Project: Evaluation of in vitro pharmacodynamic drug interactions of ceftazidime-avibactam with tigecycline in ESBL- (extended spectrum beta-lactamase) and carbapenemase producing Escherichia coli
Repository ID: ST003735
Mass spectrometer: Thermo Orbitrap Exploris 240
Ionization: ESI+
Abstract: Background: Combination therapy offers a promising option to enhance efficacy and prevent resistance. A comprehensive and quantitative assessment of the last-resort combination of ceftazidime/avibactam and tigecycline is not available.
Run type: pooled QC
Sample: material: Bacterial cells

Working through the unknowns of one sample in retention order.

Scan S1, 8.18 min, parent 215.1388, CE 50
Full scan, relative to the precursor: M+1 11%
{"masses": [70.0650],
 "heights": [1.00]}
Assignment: Likely H-Pro-Val-OH, CC(C)C(NC(=O)C1CCCN1)C(=O)O or a close isomer (C10H18N2O3, [M+H]+). Likely class: Carboxylic acids and derivatives. (p = 0.78).
Candidates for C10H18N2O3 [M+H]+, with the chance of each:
- H-Pro-Val-OH, CC(C)C(NC(=O)C1CCCN1)C(=O)O 78%
- other 22%
Peak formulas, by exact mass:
- m/z 70.0650 C4H8N+ loss of C6H11NO3

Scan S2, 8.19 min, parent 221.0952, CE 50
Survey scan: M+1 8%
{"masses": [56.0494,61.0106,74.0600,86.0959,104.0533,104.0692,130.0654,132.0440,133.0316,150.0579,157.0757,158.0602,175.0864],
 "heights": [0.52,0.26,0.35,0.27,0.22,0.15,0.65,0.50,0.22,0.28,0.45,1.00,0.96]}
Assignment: Ion formula probably C8H17N2O3S+.

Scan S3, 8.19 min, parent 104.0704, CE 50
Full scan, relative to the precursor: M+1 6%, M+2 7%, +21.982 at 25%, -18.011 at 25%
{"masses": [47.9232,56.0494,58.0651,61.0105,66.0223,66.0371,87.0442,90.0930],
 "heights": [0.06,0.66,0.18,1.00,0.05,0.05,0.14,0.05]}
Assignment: The ion is C4H10NO2+. A better scan would help confirm this. Some main peaks are unassigned, so the spectrum may be mixed.

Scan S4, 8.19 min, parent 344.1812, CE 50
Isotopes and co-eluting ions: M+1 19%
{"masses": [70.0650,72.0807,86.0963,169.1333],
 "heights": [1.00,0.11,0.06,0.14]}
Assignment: Likely Pro-Val-Glu, CC(C)C(NC(=O)C1CCCN1)C(=O)NC(CCC(=O)O)C(=O)O or a close isomer (C15H25N3O6, [M+H]+). (p = 0.73).
Candidates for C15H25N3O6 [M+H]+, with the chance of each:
- Pro-Val-Glu, CC(C)C(NC(=O)C1CCCN1)C(=O)NC(CCC(=O)O)C(=O)O 73%
- other 27%
Peak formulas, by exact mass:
- m/z 70.0650 C4H8N+
- m/z 72.0807 C4H10N+
- m/z 86.0963 C5H12N+
- m/z 169.1333 C9H17N2O+ loss of C6H9NO5

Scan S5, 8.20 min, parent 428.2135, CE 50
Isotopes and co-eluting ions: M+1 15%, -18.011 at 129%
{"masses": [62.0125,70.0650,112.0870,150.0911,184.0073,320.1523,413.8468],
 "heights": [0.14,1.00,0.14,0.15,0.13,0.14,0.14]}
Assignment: Low-mass fragments fit 150.0911 C9H12NO+, 112.0870 C5H10N3+, 70.0650 C4H8N+. Commonly read as 70.0650 (proline immonium), though other structures fit.

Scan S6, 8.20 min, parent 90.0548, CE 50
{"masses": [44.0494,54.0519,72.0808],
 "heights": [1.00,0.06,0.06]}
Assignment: Likely formula C3H7NO2 ([M+H]+, ion C3H8NO2+). (p = 0.83).
Candidates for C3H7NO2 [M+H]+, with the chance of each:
- Alanine, CC(N)C(=O)O 34%
- Sarcosine, CNCC(=O)O 4%
- beta-Alanine, NCCC(=O)O 4%
- other 58%
Peak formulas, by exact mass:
- m/z 44.0494 C2H6N+ loss of CH2O2

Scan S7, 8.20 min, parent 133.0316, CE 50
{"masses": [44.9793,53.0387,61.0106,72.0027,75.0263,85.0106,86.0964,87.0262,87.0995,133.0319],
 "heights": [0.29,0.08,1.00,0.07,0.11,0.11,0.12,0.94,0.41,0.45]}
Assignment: Losses from the precursor: CH2O2 to 87.0262. Low-mass fragments fit 53.0387 C4H5+. The spectrum may be mixed.

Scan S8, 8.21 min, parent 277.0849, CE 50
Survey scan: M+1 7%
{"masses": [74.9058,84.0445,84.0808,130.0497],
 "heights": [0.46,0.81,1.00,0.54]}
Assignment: The ion is C10H17N2O5S+. A better scan would help confirm this. (p = 0.95).
Peak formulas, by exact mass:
- m/z 84.0445 C4H6NO+ loss of C6H11NO4S
- m/z 84.0808 C5H10N+ loss of C5H7NO5S
- m/z 130.0497 C5H8NO3+ loss of C5H9NO2S

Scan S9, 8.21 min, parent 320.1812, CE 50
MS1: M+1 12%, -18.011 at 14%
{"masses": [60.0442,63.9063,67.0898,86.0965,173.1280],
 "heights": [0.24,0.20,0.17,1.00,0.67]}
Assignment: Likely formula C13H25N3O6 ([M+H]+, ion C13H26N3O6+). (p = 0.79).
Candidates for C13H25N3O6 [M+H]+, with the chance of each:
- Ser-Leu-Thr, CC(C)CC(NC(=O)C(N)CO)C(=O)NC(C(=O)O)C(C)O 37%
- Ser-Ile-Thr, CCC(C)C(NC(=O)C(N)CO)C(=O)NC(C(=O)O)C(C)O 13%
- Leu-Ser-Thr, CC(C)CC(N)C(=O)NC(CO)C(=O)NC(C(=O)O)C(C)O 6%
- Ile-Ser-Thr, CCC(C)C(N)C(=O)NC(CO)C(=O)NC(C(=O)O)C(C)O 4%
- other 40%
Peak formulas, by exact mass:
- m/z 60.0442 C2H6NO+
- m/z 86.0965 C5H12N+
- m/z 173.1280 C8H17N2O2+ loss of C5H9NO4

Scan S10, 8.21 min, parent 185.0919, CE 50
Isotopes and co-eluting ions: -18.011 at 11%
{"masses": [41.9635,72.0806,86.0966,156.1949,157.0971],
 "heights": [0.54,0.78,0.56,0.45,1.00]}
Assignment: Likely formula C8H12N2O3 ([M+H]+, ion C8H13N2O3+). (p = 0.79).
Candidates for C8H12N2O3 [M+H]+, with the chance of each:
- 2-(2,4-dioxo-5-propan-2-ylimidazolidin-1-yl)acetaldehyde, CC(C)C1C(=O)NC(=O)N1CC=O 10%
- 1-methyl-2,5-dioxo-4-propylimidazolidine-4-carbaldehyde, CCCC1(C=O)NC(=O)N(C)C1=O 4%
- other 86%
Peak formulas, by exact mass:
- m/z 72.0806 C4H10N+ loss of C4H3NO3
- m/z 86.0966 C5H12N+ loss of C3HNO3
- m/z 157.0971 C7H13N2O2+ loss of CO

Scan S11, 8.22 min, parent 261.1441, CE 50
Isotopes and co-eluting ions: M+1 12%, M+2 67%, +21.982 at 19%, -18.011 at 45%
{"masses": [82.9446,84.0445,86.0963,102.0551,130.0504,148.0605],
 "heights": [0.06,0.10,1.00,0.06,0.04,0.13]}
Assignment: Likely Leu-Glu, CC(C)CC(N)C(=O)NC(CCC(=O)O)C(=O)O or a close isomer (C11H20N2O5, [M+H]+). Likely class: Carboxylic acids and derivatives. (p = 0.88).
Candidates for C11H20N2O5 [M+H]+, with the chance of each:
- Leu-Glu, CC(C)CC(N)C(=O)NC(CCC(=O)O)C(=O)O 88%
- other 12%
Peak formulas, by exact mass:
- m/z 84.0445 C4H6NO+ loss of C7H15NO4
- m/z 86.0963 C5H12N+ loss of C6H9NO5
- m/z 102.0551 C4H8NO2+ loss of C7H13NO3
- m/z 130.0504 C5H8NO3+ loss of C6H13NO2
- m/z 148.0605 C5H10NO4+ loss of C6H11NO

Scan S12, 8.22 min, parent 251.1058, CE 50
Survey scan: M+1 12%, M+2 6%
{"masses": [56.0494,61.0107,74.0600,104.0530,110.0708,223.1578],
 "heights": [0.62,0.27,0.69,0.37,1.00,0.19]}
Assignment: Likely Thr-Met, CSCCC(NC(=O)C(N)C(C)O)C(=O)O or a close isomer (C9H18N2O4S, [M+H]+). (p = 0.72).
Candidates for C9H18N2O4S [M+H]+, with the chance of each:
- Thr-Met, CSCCC(NC(=O)C(N)C(C)O)C(=O)O 72%
- other 28%
Peak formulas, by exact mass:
- m/z 56.0494 C3H6N+ loss of C6H13NO4S
- m/z 61.0107 C2H5S+ loss of C7H14N2O4
- m/z 74.0600 C3H8NO+ loss of C6H11NO3S
- m/z 104.0530 C4H10NS+ loss of C5H9NO4

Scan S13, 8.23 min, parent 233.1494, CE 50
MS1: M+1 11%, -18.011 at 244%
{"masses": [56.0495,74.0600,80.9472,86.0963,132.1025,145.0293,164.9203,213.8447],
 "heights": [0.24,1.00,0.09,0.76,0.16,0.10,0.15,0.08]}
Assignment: Likely formula C10H20N2O4 ([M+H]+, ion C10H21N2O4+). (p = 0.95).
Candidates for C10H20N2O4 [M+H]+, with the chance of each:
- Threonylleucine, CC(C)CC(NC(=O)C(N)C(C)O)C(=O)O 30%
- Thr-Ile, CCC(C)C(NC(=O)C(N)C(C)O)C(=O)O 10%
- other 60%
Peak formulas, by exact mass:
- m/z 56.0495 C3H6N+ loss of C7H15NO4
- m/z 74.0600 C3H8NO+ loss of C7H13NO3
- m/z 86.0963 C5H12N+ loss of C5H9NO4
- m/z 132.1025 C6H14NO2+ loss of C4H7NO2

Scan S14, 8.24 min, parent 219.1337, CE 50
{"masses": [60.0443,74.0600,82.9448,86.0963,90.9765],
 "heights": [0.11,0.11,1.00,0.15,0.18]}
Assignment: Likely formula C9H18N2O4 ([M+H]+, ion C9H19N2O4+). Some main peaks are unassigned, so the spectrum may be mixed. The spectrum may be mixed.

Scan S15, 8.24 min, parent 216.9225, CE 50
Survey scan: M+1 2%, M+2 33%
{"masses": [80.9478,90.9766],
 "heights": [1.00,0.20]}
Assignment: Reads as salt cluster ion (C2O2ClF3Na3+). (p = 0.97)

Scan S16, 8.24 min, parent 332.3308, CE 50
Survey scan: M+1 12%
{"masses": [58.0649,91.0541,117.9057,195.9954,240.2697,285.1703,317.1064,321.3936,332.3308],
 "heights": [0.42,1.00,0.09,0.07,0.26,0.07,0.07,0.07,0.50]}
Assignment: Benzyl-dimethyl-tetradecylammonium, CCCCCCCCCCCCCC[N+](C)(C)Cc1ccccc1 or a close isomer (C23H42N, [M]+). Likely class: Benzene and substituted derivatives. A better scan would help confirm this. (p = 0.92).
Candidates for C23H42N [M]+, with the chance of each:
- Benzyl-dimethyl-tetradecylammonium, CCCCCCCCCCCCCC[N+](C)(C)Cc1ccccc1 92%
- other 8%
Peak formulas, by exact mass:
- m/z 58.0649 C3H8N+
- m/z 91.0541 C7H7+
- m/z 332.3308 C23H42N+ (precursor)

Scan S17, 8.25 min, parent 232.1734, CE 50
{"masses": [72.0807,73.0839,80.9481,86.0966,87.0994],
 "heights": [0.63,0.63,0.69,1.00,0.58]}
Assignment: The ion is C11H23N2O3+. What was isolated is the M+1 isotope of that ion. The spectrum may be mixed.

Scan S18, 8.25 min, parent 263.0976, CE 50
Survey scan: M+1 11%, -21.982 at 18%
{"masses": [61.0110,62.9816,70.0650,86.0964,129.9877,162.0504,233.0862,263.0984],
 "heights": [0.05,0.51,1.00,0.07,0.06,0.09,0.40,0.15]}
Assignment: Losses from the precursor: CH2O to 233.0862. Low-mass fragments fit 70.0650 C4H8N+. Commonly read as 70.0650 (proline immonium), though other structures fit.

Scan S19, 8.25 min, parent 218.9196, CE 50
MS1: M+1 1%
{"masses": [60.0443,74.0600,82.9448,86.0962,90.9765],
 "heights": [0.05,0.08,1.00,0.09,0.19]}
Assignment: Unassigned.

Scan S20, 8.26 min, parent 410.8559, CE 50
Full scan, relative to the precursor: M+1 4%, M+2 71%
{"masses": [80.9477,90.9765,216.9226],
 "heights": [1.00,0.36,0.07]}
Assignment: Reads as inorganic or metal-containing ion. (p = 0.80)

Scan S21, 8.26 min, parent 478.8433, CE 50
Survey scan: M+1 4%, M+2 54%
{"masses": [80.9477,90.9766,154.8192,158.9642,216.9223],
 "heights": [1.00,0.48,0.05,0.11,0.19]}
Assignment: Reads as inorganic or metal-containing ion. (p = 0.80)

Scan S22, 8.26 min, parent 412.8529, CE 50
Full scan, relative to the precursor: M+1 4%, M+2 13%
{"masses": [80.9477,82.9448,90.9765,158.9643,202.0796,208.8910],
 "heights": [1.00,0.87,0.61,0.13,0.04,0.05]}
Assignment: Reads as inorganic or metal-containing ion. A better scan would help confirm this. (p = 0.78)

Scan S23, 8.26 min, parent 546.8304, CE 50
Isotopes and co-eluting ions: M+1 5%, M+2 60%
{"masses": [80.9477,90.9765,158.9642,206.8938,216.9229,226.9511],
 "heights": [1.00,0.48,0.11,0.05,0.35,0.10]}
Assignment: Reads as inorganic or metal-containing ion. (p = 0.80)

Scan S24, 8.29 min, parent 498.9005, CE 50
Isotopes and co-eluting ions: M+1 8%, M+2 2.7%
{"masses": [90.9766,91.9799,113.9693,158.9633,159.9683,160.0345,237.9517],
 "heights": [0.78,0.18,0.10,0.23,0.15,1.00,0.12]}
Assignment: Reads as inorganic or metal-containing ion. (p = 0.80)

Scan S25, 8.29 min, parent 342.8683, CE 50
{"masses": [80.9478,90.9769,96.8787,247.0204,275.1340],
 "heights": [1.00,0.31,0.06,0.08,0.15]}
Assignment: Reads as salt cluster ion (C3H3O6Cl2Na6+). (p = 0.95)
